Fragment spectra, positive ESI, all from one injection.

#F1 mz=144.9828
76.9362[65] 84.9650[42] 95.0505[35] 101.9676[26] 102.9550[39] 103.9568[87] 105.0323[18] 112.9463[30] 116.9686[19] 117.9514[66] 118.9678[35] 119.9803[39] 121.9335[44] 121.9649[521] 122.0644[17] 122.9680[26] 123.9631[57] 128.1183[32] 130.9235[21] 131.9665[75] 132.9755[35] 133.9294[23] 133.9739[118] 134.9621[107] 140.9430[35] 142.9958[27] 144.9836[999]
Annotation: Best ion formula, uncertain: C5H2N2NaS+. It comes off at 598 s.

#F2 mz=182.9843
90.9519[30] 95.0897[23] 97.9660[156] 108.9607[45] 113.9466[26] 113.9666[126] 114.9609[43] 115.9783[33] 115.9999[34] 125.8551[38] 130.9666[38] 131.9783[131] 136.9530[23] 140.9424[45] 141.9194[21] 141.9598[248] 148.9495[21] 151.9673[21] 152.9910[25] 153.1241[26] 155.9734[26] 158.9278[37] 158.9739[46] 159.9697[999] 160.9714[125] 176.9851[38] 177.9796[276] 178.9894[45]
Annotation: Likely inorganic or metal-containing ion. (p = 0.80). It comes off at 600 s.

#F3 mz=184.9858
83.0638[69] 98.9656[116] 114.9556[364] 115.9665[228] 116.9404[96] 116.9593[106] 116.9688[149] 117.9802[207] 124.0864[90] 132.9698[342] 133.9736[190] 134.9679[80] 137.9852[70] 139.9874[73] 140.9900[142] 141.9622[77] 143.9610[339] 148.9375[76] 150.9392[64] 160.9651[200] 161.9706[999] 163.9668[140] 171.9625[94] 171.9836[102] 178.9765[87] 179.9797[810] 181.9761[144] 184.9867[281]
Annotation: Likely inorganic or metal-containing ion. (p = 0.80). It comes off at 598 s.

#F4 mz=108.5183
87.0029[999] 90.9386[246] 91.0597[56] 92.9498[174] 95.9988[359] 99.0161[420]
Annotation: Likely inorganic or metal-containing ion. A better scan would help confirm this. (p = 0.75). It comes off at 599 s.

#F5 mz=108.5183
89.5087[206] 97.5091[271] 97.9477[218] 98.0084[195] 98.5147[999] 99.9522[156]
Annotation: Likely inorganic or metal-containing ion. A better scan would help confirm this. (p = 0.78). It comes off at 597 s.

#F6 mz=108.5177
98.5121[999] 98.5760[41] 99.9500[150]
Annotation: Likely inorganic or metal-containing ion. A better scan would help confirm this. (p = 0.78). It comes off at 600 s.

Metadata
Organism or sample type: Homo sapiens
MS platform: maXis
Run details: material: skin swab; method: reverse phase C18, positive ESI, maXis II; clinical group: deceased; extract: 80% methanol; treatment: decomposition of donor body outdoors
Data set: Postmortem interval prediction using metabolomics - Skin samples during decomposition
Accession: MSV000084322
